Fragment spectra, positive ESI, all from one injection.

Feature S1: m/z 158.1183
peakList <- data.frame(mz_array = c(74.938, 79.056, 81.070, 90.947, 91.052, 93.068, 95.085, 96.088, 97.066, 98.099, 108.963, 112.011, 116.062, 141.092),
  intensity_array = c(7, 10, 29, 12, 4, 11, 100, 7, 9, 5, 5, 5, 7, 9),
  label = c(NA, "C6H7+", "C6H9+", NA, NA, NA, "C7H11+", NA, "C6H9O+", NA, NA, NA, NA, "C8H13O2+"))
Call: The ion is C8H16NO2+. This scan alone may not settle the call. Retention 147 s.

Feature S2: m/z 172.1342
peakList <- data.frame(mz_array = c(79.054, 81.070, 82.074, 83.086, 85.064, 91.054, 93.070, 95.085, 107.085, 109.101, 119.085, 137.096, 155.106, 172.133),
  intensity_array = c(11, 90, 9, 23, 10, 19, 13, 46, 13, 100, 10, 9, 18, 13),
  label = c("C6H7+", "C6H9+", NA, "C6H11+", "C5H9O+", "C7H7+", "C7H9+", "C7H11+", "C8H11+", "C8H13+", "C9H11+", "C9H13O+", "C9H15O2+", "C9H18NO2+ precursor"))
Call: C9H18NO2+; most likely C9H14O2 as [M+NH4]+. No structure assigned. This scan alone may not settle the call. Retention 151 s.

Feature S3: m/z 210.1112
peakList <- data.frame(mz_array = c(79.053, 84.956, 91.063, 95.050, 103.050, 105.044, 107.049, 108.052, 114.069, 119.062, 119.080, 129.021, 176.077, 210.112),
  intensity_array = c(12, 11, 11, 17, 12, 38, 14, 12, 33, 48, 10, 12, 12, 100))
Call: The ion is C9H17NNaO3+. This ion alone may not settle the call. Retention 152 s.

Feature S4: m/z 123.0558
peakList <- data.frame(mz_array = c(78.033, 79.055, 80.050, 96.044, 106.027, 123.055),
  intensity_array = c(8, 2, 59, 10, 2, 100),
  label = c("C5H4N+", NA, "C5H6N+", "C5H6NO+", NA, "C6H7N2O+ precursor"))
Call: [M+H]+ of C6H6N2O, probably Nicotinamide, NC(=O)c1cccnc1. Retention 153 s.
Structure candidates for C6H6N2O [M+H]+, most likely first: Nicotinamide, NC(=O)c1cccnc1 0.90 | none of these 0.10

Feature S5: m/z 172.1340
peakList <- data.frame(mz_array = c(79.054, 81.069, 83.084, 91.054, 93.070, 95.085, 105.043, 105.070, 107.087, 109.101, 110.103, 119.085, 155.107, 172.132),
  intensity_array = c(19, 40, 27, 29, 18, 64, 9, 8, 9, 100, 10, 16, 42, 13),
  label = c("C6H7+", "C6H9+", "C6H11+", "C7H7+", "C7H9+", "C7H11+", NA, "C8H9+", "C8H11+", "C8H13+", NA, "C9H11+", "C9H15O2+", "C9H18NO2+ precursor"))
Call: The ion is C9H18NO2+. This scan alone may not settle the call. Retention 154 s.

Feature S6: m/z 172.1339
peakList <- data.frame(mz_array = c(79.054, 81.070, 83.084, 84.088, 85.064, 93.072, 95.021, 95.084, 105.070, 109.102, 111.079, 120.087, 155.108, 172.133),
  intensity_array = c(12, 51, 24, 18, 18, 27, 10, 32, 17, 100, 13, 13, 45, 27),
  label = c("C6H7+", "C6H9+", "C6H11+", NA, "C5H9O+", NA, NA, "C7H11+", "C8H9+", "C8H13+", "C7H11O+", NA, "C9H15O2+", "C9H18NO2+ precursor"))
Call: C9H18NO2+; most likely C9H14O2 as [M+NH4]+. No structure assigned. This scan alone may not settle the call. Retention 155 s.

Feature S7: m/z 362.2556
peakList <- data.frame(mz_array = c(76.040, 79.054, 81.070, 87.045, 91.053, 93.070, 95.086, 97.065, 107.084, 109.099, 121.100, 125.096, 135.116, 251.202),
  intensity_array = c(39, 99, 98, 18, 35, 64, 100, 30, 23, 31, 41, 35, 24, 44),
  label = c("C2H6NO2+", "C6H7+", "C6H9+", "C4H7O2+", "C7H7+", "C7H9+", "C7H11+", "C6H9O+", "C8H11+", "C8H13+", "C9H13+", "C8H13O+", "C10H15+", "C16H27O2+"))
Call: C18H36NO6+; most likely C18H35NO6 as [M+H]+. No structure assigned. This scan alone may not settle the call. Retention 155 s.
Structure candidates for C18H35NO6 [M+H]+, most likely first: O=C(O)CNC(=O)CCCCCCCC(O)C(O)CCCCCCO (in silico) 0.11 | none of these 0.89

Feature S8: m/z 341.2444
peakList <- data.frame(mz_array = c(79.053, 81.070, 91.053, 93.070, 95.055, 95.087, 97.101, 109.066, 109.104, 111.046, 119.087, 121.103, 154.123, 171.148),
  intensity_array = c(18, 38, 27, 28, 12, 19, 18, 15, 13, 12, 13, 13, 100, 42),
  label = c("C6H7+", "C6H9+", "C7H7+", "C7H9+", NA, "C7H11+", "C7H13+", "C7H9O+", NA, "C6H7O2+", "C9H11+", "C9H13+", "C9H16NO+", "C9H19N2O+"))
Call: Ion formula probably C18H33N2O4+. Retention 156 s.

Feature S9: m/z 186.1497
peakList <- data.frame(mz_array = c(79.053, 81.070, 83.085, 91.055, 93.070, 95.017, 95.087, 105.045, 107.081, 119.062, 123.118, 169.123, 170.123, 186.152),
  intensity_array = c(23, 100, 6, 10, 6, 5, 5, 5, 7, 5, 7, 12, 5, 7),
  label = c("C6H7+", "C6H9+", "C6H11+", "C7H7+", "C7H9+", NA, "C7H11+", NA, NA, NA, "C9H15+", "C10H17O2+", NA, NA))
Call: The ion is C10H20NO2+. This scan alone may not settle the call. Retention 157 s.
Structure candidates for C10H19NO2 [M+H]+, most likely first: Atagabalin, CC1CC(CN)(CC(=O)O)CC1C 0.23 | none of these 0.77

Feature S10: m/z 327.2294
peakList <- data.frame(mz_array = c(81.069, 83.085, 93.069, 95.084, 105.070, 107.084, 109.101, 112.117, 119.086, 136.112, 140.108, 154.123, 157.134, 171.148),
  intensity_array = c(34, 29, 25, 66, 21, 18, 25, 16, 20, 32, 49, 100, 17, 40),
  label = c("C6H9+", "C6H11+", "C7H9+", "C7H11+", "C8H9+", "C8H11+", "C8H13+", NA, "C9H11+", "C9H14N+", "C8H14NO+", "C9H16NO+", "C8H17N2O+", "C9H19N2O+"))
Call: Ion formula probably C17H31N2O4+. Retention 158 s.

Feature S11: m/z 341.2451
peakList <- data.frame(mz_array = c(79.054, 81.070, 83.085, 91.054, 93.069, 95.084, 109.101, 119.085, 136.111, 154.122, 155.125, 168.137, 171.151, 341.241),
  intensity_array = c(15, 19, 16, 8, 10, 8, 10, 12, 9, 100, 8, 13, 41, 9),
  label = c("C6H7+", "C6H9+", "C6H11+", "C7H7+", "C7H9+", "C7H11+", "C8H13+", "C9H11+", "C9H14N+", "C9H16NO+", NA, "C10H18NO+", "C9H19N2O+", "C18H33N2O4+ precursor"))
Call: C18H33N2O4+; most likely C18H32N2O4 as [M+H]+. No structure assigned. Retention 162 s.

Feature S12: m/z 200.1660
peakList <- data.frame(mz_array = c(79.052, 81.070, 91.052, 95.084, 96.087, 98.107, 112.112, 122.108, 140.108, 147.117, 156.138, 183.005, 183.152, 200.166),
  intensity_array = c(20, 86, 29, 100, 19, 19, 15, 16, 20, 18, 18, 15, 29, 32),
  label = c(NA, "C6H9+", NA, "C7H11+", NA, NA, "C7H14N+", NA, "C8H14NO+", "C11H15+", "C9H18NO+", NA, NA, "C11H22NO2+ precursor"))
Call: Ion formula probably C11H22NO2+. Retention 164 s.

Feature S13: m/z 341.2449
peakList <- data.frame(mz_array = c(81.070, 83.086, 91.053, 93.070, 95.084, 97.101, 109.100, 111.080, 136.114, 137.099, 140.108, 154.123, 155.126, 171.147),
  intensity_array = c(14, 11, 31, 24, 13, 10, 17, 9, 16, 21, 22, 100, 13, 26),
  label = c("C6H9+", "C6H11+", "C7H7+", "C7H9+", "C7H11+", "C7H13+", "C8H13+", "C7H11O+", "C9H14N+", NA, "C8H14NO+", "C9H16NO+", NA, NA))
Call: C18H33N2O4+; most likely C18H32N2O4 as [M+H]+. No structure assigned. Retention 164 s.

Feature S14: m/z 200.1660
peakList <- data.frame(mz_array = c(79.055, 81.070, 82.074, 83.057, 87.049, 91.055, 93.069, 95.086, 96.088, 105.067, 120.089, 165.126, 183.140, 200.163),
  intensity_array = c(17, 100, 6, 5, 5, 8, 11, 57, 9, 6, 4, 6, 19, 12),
  label = c("C6H7+", "C6H9+", NA, NA, NA, "C7H7+", "C7H9+", "C7H11+", NA, NA, NA, "C11H17O+", "C11H19O2+", "C11H22NO2+ precursor"))
Call: Ion formula probably C11H22NO2+. Retention 165 s.

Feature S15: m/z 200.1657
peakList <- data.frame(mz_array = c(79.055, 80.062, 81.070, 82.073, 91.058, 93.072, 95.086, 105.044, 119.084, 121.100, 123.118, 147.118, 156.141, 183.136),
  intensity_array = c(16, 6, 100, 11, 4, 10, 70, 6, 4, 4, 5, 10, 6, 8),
  label = c("C6H7+", NA, "C6H9+", NA, NA, "C7H9+", "C7H11+", NA, NA, "C9H13+", "C9H15+", "C11H15+", NA, NA))
Call: Ion formula probably C11H22NO2+. Retention 166 s.

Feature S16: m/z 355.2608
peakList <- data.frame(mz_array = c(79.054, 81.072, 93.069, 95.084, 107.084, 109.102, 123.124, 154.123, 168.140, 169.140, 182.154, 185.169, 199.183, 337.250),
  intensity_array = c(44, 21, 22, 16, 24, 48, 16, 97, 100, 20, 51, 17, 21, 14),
  label = c("C6H7+", NA, "C7H9+", "C7H11+", "C3H11N2O2+", "C8H13+", NA, "C9H16NO+", "C10H18NO+", NA, "C11H20NO+", NA, "C11H23N2O+", "C19H33N2O3+"))
Call: The ion is C19H35N2O4+. This scan alone may not settle the call. Retention 168 s.

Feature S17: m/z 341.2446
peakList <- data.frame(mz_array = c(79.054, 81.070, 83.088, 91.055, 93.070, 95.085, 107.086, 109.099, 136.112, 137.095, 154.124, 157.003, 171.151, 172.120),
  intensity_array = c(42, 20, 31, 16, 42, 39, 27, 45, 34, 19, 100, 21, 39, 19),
  label = c("C6H7+", "C6H9+", NA, "C7H7+", "C7H9+", "C7H11+", "C8H11+", NA, "C9H14N+", "C9H13O+", "C9H16NO+", NA, "C9H19N2O+", NA))
Call: Ion formula probably C18H33N2O4+. Retention 169 s.
Structure candidates for C18H32N2O4 [M+H]+, most likely first: CC1(CN)CCC(C(=O)OCOC(=O)C2CCC(CN)CC2)CC1 0.15 | none of these 0.85

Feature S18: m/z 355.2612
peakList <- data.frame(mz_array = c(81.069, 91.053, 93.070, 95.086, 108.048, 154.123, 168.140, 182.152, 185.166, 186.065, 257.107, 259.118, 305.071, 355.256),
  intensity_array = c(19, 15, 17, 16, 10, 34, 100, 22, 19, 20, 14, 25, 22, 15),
  label = c("C6H9+", "C7H7+", "C7H9+", "C7H11+", NA, "C9H16NO+", "C10H18NO+", "C11H20NO+", "C10H21N2O+", NA, NA, NA, NA, "C19H35N2O4+ precursor"))
Call: The ion is C19H35N2O4+. This scan alone may not settle the call. Retention 170 s.

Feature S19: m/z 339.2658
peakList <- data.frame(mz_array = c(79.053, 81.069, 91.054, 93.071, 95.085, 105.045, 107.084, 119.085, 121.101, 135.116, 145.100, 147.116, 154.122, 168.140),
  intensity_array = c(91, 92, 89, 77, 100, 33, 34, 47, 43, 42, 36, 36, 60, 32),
  label = c("C6H7+", "C6H9+", "C7H7+", "C7H9+", "C7H11+", "C6H5N2+", "C8H11+", "C9H11+", "C9H13+", "C10H15+", "C11H13+", "C11H15+", "C9H16NO+", "C10H18NO+"))
Call: Ion formula probably C19H35N2O3+. This scan alone may not settle the call. Retention 173 s.

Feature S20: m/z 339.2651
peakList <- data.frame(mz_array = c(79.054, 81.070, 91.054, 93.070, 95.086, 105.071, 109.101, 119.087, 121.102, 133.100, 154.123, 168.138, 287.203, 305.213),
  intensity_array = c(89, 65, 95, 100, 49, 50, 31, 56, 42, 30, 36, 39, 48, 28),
  label = c("C6H7+", "C6H9+", "C7H7+", "C7H9+", "C7H11+", "C8H9+", "C8H13+", "C9H11+", "C9H13+", "C10H13+", "C9H16NO+", "C10H18NO+", NA, NA))
Call: The ion is C19H35N2O3+. This scan alone may not settle the call. Retention 174 s.

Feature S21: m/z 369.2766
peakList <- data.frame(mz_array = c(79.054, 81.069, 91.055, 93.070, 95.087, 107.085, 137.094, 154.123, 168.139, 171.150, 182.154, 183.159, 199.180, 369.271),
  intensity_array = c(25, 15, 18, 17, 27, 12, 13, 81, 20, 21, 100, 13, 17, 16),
  label = c("C6H7+", "C6H9+", "C7H7+", "C7H9+", "C7H11+", "C8H11+", "C4H13N2O3+", "C9H16NO+", "C10H18NO+", "C9H19N2O+", "C11H20NO+", NA, "C11H23N2O+", "C20H37N2O4+ precursor"))
Call: C20H37N2O4+; most likely C20H36N2O4 as [M+H]+. No structure assigned. This scan alone may not settle the call. Retention 174 s.
Structure candidates for C20H36N2O4 [M+H]+, most likely first: NCC1(CC(=O)OCCOC(=O)CC2(CN)CCCCC2)CCCCC1 0.24 | none of these 0.76

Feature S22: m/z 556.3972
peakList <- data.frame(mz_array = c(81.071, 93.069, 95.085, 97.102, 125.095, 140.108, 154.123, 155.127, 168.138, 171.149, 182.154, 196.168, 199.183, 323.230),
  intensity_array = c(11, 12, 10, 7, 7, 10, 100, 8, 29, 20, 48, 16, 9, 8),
  label = c("C6H9+", "C7H9+", "C7H11+", "C7H13+", NA, "C8H14NO+", "C9H16NO+", NA, "C10H18NO+", "C9H19N2O+", "C11H20NO+", "C12H22NO+", "C11H23N2O+", NA))
Call: Ion formula probably C29H54N3O7+. Retention 174 s.

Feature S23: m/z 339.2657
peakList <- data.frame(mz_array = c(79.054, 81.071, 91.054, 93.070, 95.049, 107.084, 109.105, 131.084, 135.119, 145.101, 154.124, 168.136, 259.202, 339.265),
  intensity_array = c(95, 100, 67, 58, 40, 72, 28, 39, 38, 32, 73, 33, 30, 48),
  label = c("C6H7+", "C6H9+", "C7H7+", "C7H9+", "C6H7O+", "C8H11+", NA, "C10H11+", "C10H15+", "C11H13+", "C9H16NO+", NA, "C13H27N2O3+", "C19H35N2O3+ precursor"))
Call: Ion formula probably C19H35N2O3+. This scan alone may not settle the call. Retention 175 s.

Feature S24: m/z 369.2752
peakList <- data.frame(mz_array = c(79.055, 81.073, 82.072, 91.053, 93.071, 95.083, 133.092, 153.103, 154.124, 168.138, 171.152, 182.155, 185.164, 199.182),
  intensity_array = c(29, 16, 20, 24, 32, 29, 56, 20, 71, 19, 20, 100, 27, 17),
  label = c("C6H7+", NA, NA, "C7H7+", "C7H9+", NA, NA, "C8H13N2O+", "C9H16NO+", "C10H18NO+", NA, "C11H20NO+", "C10H21N2O+", "C11H23N2O+"))
Call: Ion formula probably C20H37N2O4+. Retention 176 s.
Structure candidates for C20H36N2O4 [M+H]+, most likely first: NCC1(CC(=O)OCCOC(=O)CC2(CN)CCCCC2)CCCCC1 0.29 | none of these 0.71

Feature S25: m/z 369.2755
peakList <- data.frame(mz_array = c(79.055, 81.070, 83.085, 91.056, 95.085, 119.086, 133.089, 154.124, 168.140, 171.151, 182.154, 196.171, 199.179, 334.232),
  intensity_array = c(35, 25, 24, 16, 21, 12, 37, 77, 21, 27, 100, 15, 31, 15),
  label = c("C6H7+", "C6H9+", "C6H11+", "C7H7+", "C7H11+", "C9H11+", NA, "C9H16NO+", "C10H18NO+", "C9H19N2O+", "C11H20NO+", "C12H22NO+", "C11H23N2O+", NA))
Call: C20H37N2O4+; most likely C20H36N2O4 as [M+H]+. No structure assigned. This scan alone may not settle the call. Retention 178 s.
Structure candidates for C20H36N2O4 [M+H]+, most likely first: NCC1(CC(=O)OCCOC(=O)CC2(CN)CCCCC2)CCCCC1 0.24 | none of these 0.76

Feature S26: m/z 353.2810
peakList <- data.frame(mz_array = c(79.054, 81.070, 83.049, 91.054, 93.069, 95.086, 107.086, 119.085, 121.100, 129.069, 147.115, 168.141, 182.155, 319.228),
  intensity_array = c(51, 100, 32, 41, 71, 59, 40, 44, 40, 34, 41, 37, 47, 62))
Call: Ranked ion formulas (unconfirmed): C20H37N2O3+ (score 0.41, explains 81%). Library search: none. Retention 180 s.

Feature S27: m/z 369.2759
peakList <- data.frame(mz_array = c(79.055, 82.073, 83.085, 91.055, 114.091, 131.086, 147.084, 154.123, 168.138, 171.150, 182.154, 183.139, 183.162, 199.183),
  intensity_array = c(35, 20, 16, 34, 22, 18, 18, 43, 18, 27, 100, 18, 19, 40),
  label = c("C6H7+", NA, "C6H11+", "C7H7+", "C6H12NO+", "C10H11+", NA, "C9H16NO+", "C10H18NO+", "C9H19N2O+", "C11H20NO+", "C11H19O2+", NA, NA))
Call: C20H37N2O4+; most likely C20H36N2O4 as [M+H]+. No structure assigned. This scan alone may not settle the call. Retention 180 s.
Structure candidates for C20H36N2O4 [M+H]+, most likely first: NCC1(CC(=O)OCCOC(=O)CC2(CN)CCCCC2)CCCCC1 0.24 | none of these 0.76

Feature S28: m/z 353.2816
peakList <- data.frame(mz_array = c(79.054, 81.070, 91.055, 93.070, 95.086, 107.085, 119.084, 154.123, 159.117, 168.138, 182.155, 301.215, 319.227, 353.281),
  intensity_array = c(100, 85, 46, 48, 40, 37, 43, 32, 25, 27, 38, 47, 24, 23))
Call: Ranked ion formulas (unconfirmed): C20H37N2O3+ (score 0.80, explains 86%). Top candidate: [M+H]+ of C20H36N2O3. If C20H37N2O3+: main product ions: 182.155 C11H20NO+, 168.138 C10H18NO+, 159.117 C12H15+, 154.123 C9H16NO+, 119.084 C9H11+, 107.085 C8H11+, 95.086 C7H11+, 93.070 C7H9+, 91.055 C7H7+, 81.070 C6H9+, 79.054 C6H7+. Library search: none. Retention 182 s.

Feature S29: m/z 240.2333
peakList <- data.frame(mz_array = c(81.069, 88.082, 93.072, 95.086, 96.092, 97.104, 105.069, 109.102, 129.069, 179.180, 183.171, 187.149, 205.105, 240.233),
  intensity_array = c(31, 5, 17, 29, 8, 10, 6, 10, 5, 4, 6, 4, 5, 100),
  label = c("C6H9+", NA, "C7H9+", "C7H11+", NA, NA, "C8H9+", "C8H13+", NA, "C13H23+", NA, NA, NA, "C15H30NO+ precursor"))
Call: Ion formula probably C15H30NO+. Retention 185 s.

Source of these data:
MS platform: maXis
Run details: method: aqueous extract; run type: blank
Title: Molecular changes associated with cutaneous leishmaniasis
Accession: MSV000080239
